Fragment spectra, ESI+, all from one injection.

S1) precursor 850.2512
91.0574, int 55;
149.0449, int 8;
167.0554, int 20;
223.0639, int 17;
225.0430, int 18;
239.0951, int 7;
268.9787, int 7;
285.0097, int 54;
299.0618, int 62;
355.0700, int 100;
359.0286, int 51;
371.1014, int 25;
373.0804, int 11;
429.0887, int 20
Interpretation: Likely siloxane background ion. tR 11.7 min.

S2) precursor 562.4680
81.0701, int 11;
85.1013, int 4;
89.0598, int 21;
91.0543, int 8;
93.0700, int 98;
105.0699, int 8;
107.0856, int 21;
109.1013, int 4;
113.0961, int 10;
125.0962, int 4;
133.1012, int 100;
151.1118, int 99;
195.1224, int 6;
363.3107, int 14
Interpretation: Candidate ion formulas, none certain: C31H64NO7+ (score 0.88, explains 100%). The first would be C31H60O7 as [M+NH4]+. If C31H64NO7+: peaks explained: 363.3107 C20H43O5+, 195.1224 C8H19O5+, 151.1118 C10H15O+, 113.0961 C7H13O+, 107.0856 C8H11+, 105.0699 C8H9+, 93.0700 C7H9+, 91.0543 C7H7+, 85.1013 C6H13+, 81.0701 C6H9+. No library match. tR 11.7 min.

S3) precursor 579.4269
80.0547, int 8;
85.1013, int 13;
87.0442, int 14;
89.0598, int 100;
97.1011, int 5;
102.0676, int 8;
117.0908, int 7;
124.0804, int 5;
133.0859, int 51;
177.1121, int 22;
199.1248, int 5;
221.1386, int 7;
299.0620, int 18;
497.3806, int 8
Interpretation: Candidate ion formulas, none certain: C34H59O7+ (score 0.54, explains 75%). The first would be C34H58O7 as [M+H]+. If C34H59O7+: fragments: 117.0908 C6H13O2+, 97.1011 C7H13+, 87.0442 C4H7O2+, 85.1013 C6H13+. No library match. tR 11.7 min.

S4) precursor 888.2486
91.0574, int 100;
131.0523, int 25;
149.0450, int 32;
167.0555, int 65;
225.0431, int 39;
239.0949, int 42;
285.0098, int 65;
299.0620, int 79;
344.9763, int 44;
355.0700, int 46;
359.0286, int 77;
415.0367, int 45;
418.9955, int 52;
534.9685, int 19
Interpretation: Likely siloxane background ion. tR 11.8 min.

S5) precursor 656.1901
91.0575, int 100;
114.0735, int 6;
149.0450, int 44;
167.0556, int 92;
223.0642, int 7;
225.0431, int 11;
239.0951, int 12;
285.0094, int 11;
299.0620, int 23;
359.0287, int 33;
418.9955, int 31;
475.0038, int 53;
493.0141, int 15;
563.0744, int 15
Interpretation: Likely siloxane background ion. tR 11.8 min.

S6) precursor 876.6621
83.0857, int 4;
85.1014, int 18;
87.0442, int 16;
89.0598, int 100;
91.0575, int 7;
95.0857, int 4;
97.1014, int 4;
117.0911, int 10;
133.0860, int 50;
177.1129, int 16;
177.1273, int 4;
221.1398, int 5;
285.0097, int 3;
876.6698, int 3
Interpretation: Tentatively CCCCCCCCCCCCCCCCOCCOCCOCCOCCOCCOCCOCCOCCOCCOCCOCCOCCOCCOCCO or a related isomer (C44H90O15, [M+NH4]+). Likely class: Organooxygen compounds. tR 11.8 min.
Chance of each structure for C44H90O15 [M+NH4]+: 43% CCCCCCCCCCCCCCCCOCCOCCOCCOCCOCCOCCOCCOCCOCCOCCOCCOCCOCCOCCO; 57% other
Fragment ions: 85.1014: C6H13+; 87.0442: C4H7O2+; 89.0598: C4H9O2+; 97.1014: C7H13+; 117.0911: C6H13O2+; 177.1129: C8H17O4+; 177.1273: C12H17O+; 876.6698: C44H94NO15+ precursor

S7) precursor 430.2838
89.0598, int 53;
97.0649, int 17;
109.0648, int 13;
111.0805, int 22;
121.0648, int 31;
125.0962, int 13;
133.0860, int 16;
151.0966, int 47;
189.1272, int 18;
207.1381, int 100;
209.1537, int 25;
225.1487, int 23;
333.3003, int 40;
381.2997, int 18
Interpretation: Tentatively 2-[2-(2-tridecoxyethoxy)ethoxy]ethyl hydrogen sulfate, CCCCCCCCCCCCCOCCOCCOCCOS(=O)(=O)O or a related isomer (C19H40O7S, [M+NH4]+). Likely class: Organic sulfuric acids and derivatives. This scan alone may not settle the call. tR 11.8 min.
Chance of each structure for C19H40O7S [M+NH4]+: 67% 2-[2-(2-tridecoxyethoxy)ethoxy]ethyl hydrogen sulfate, CCCCCCCCCCCCCOCCOCCOCCOS(=O)(=O)O; 33% other
Fragment ions: 89.0598: C4H9O2+; 97.0649: C6H9O+; 109.0648: C7H9O+; 111.0805: C7H11O+; 121.0648: C8H9O+; 125.0962: C8H13O+; 151.0966: C6H15O4+; 189.1272: C13H17O+; 207.1381: C13H19O2+; 209.1537: C13H21O2+; 225.1487: C13H21O3+; 333.3003: C19H41O4+ (H3NO3S lost)

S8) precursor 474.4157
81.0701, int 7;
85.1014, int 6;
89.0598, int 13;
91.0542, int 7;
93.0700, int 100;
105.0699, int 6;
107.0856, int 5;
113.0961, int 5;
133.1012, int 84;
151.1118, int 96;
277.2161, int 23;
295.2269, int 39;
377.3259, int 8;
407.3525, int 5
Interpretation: Likely formula C27H52O5 ([M+NH4]+, ion C27H56NO5+). This scan alone may not settle the call. tR 11.8 min.
Fragment ions: 81.0701: C6H9+; 85.1014: C6H13+; 91.0542: C7H7+; 93.0700: C7H9+; 105.0699: C8H9+; 107.0856: C8H11+; 113.0961: C7H13O+; 151.1118: C10H15O+; 377.3259: C21H45O5+ (C6H11N lost); 407.3525: C26H47O3+ (CH9NO2 lost)

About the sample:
Source given for the study: environmental samples
Mass spectrometer: Q Exactive
Preparation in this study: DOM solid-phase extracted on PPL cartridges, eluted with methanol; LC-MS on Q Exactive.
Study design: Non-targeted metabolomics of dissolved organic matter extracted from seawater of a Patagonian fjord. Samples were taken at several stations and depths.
Setting: water depth 12 m
Material: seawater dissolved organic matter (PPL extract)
Extract: PPL solid-phase extraction, methanol
Dataset: DOM - Patagonia Fjord
